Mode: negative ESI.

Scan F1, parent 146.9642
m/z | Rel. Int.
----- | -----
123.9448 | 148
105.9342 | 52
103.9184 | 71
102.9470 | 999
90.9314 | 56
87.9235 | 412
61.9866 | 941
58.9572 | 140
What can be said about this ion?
Likely inorganic or metal-containing ion. The spectrum may be mixed. Retention time: 7.4 min. Collision energy 30.

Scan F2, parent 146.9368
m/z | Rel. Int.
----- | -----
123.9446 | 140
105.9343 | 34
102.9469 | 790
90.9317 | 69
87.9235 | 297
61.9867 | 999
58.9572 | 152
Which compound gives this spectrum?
Likely inorganic or metal-containing ion. Retention time: 7.4 min. Collision energy 30.

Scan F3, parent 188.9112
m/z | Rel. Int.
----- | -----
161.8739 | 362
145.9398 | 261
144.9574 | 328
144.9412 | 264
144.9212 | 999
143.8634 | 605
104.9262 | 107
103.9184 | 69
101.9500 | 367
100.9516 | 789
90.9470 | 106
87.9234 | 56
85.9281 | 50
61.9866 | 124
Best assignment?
Likely inorganic or metal-containing ion. The spectrum may be mixed. Retention time: 7.5 min. Collision energy 30.

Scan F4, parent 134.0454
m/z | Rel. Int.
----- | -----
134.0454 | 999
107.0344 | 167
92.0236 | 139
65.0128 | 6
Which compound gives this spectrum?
Composition C4H8NO4-; not identified further. A better scan would help confirm this. Retention time: 7.5 min. Collision energy 30.
Peak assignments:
- 134.0454: C4H8NO4- (precursor)
- 107.0344: C3H7O4-

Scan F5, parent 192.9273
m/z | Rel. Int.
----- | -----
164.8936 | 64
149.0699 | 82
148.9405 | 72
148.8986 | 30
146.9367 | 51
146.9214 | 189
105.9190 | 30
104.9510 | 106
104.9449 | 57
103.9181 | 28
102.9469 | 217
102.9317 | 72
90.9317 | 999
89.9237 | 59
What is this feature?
Likely inorganic or metal-containing ion. Retention time: 7.5 min. Collision energy 30.

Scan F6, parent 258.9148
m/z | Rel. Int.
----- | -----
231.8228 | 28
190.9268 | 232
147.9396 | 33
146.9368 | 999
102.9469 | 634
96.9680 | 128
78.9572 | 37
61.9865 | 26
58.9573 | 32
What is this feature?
Likely inorganic or metal-containing ion. Retention time: 7.5 min. Collision energy 30.

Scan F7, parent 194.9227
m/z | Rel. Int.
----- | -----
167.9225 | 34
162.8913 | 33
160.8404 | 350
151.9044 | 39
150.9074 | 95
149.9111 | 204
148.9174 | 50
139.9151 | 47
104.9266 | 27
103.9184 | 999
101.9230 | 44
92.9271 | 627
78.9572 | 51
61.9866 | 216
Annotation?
Likely inorganic or metal-containing ion. Retention time: 7.5 min. Collision energy 30.

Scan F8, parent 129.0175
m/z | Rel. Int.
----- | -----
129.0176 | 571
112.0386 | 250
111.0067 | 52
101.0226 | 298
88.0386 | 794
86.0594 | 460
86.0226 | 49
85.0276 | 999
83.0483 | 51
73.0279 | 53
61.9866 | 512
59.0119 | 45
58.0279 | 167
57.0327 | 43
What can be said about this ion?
Precursor loses CO2 to 85.0276. The spectrum may be mixed. Retention time: 7.5 min. Collision energy 30.

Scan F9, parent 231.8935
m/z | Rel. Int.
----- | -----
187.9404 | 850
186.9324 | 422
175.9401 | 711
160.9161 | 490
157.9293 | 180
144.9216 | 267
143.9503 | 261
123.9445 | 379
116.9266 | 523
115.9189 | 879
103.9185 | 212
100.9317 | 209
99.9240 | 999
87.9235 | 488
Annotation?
Likely inorganic or metal-containing ion. The spectrum may be mixed. Retention time: 7.6 min. Collision energy 30.

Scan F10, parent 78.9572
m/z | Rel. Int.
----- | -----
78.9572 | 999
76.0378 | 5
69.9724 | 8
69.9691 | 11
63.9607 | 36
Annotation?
Likely inorganic or metal-containing ion. Retention time: 7.6 min. Collision energy 30.

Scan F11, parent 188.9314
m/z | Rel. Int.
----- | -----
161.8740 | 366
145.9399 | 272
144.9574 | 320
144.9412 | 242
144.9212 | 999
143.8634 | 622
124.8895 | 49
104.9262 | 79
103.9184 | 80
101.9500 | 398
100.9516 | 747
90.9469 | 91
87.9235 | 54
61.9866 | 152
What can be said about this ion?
Likely inorganic or metal-containing ion. Retention time: 7.6 min. Collision energy 30.

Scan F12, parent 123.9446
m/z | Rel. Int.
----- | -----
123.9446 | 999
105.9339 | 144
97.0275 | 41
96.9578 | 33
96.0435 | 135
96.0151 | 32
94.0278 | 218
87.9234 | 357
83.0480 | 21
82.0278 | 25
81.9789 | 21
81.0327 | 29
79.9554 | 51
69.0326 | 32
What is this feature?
Precursor loses H2O to 105.9339, 2 H2O to 87.9234, CO2 to 79.9554. Retention time: 7.6 min. Collision energy 30.

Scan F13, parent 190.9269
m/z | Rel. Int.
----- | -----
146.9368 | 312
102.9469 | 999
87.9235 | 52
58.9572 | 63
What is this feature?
Likely inorganic or metal-containing ion. Retention time: 7.6 min. Collision energy 30.

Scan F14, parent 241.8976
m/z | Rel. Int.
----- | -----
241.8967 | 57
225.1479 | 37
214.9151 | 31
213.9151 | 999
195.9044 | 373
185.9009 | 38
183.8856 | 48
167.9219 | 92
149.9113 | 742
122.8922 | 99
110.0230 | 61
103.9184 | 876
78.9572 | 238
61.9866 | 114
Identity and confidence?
Likely inorganic or metal-containing ion. Retention time: 7.6 min. Collision energy 30.

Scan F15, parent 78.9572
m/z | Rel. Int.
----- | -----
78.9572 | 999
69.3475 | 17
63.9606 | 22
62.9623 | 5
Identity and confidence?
Likely inorganic or metal-containing ion. A better scan would help confirm this. Retention time: 7.7 min. Collision energy 30.

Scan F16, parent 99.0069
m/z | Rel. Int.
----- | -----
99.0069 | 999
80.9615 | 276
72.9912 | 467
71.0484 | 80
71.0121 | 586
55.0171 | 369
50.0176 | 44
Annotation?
Precursor loses CO to 71.0121, CO2 to 55.0171. Retention time: 7.7 min. Collision energy 30.

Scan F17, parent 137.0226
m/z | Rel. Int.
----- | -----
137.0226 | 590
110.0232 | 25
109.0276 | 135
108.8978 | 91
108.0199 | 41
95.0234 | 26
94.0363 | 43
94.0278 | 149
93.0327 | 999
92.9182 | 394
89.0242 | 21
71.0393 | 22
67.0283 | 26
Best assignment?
Precursor loses CO to 109.0276, CO2 to 93.0327. Retention time: 7.7 min. Collision energy 30.

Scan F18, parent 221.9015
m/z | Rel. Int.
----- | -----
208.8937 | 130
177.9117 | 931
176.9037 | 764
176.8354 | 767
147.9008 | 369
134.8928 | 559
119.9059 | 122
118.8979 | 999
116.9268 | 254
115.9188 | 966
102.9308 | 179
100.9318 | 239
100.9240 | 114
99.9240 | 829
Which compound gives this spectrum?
Likely inorganic or metal-containing ion. Retention time: 7.8 min. Collision energy 30.

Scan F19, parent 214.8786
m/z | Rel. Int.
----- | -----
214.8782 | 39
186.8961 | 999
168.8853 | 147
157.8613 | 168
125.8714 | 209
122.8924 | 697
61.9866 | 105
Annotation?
Likely inorganic or metal-containing ion. Retention time: 7.8 min. Collision energy 30.

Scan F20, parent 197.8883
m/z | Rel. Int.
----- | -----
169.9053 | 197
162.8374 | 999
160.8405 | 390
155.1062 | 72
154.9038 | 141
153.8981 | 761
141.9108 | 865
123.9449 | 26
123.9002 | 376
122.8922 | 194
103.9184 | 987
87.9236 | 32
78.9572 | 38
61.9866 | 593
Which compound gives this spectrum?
Likely inorganic or metal-containing ion. The spectrum may be mixed. Retention time: 7.8 min. Collision energy 30.

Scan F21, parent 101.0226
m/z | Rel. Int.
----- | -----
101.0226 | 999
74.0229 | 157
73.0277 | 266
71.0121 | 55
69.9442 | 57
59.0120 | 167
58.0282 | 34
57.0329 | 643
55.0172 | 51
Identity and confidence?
Precursor loses CO to 73.0277, C2H2O to 59.0120, CO2 to 57.0329. Retention time: 7.8 min. Collision energy 30.

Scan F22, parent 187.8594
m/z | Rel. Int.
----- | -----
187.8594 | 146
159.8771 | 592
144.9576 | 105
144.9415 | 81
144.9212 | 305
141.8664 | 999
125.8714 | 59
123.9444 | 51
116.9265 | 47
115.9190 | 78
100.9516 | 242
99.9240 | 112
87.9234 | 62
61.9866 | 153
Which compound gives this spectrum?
Likely inorganic or metal-containing ion. The spectrum may be mixed. Retention time: 7.9 min. Collision energy 30.

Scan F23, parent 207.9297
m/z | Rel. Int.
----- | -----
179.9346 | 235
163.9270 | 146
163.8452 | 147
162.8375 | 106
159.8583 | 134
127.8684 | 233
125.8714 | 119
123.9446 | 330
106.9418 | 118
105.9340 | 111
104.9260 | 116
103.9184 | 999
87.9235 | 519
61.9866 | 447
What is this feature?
Likely inorganic or metal-containing ion. Retention time: 7.9 min. Collision energy 30.

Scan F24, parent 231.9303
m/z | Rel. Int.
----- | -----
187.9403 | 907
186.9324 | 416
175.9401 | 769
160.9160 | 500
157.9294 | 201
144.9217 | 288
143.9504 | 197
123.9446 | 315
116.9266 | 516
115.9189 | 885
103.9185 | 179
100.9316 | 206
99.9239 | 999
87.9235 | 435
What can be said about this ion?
Likely inorganic or metal-containing ion. Retention time: 7.9 min. Collision energy 30.

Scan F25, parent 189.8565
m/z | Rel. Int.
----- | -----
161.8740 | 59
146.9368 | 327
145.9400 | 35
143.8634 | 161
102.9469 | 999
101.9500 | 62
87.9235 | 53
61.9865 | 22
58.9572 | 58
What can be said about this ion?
Likely inorganic or metal-containing ion. Retention time: 7.9 min. Collision energy 30.

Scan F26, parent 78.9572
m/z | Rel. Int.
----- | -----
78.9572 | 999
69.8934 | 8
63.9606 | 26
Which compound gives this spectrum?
Likely inorganic or metal-containing ion. A better scan would help confirm this. Retention time: 7.9 min. Collision energy 30.

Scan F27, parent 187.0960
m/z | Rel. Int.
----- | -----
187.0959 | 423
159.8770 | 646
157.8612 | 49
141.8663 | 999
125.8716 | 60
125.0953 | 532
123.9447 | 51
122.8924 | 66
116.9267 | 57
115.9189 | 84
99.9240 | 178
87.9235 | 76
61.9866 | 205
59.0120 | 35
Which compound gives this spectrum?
Best ion formula, uncertain: C9H15O4-. Much of the strong signal is not assigned to this ion. The spectrum may be mixed. Retention time: 7.9 min. Collision energy 30.

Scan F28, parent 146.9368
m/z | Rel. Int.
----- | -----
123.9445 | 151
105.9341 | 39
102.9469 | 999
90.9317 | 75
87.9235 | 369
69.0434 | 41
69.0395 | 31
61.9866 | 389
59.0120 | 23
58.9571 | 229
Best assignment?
Likely inorganic or metal-containing ion. Retention time: 7.9 min. Collision energy 30.

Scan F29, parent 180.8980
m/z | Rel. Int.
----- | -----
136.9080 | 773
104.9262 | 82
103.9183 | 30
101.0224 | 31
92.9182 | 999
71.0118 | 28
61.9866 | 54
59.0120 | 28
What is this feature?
Likely inorganic or metal-containing ion. Retention time: 7.9 min. Collision energy 30.

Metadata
Source: Homo sapiens
Study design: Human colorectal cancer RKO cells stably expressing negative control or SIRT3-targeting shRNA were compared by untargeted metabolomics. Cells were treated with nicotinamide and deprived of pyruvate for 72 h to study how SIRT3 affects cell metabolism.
Method: negative mode, HSS T3 reversed phase
Treatment: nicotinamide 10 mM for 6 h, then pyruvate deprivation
Genotype: SIRT3 knockdown (shSIRT3)
Strain: RKO
Time: 72 h pyruvate deprivation
Material: colorectal cancer cells
Data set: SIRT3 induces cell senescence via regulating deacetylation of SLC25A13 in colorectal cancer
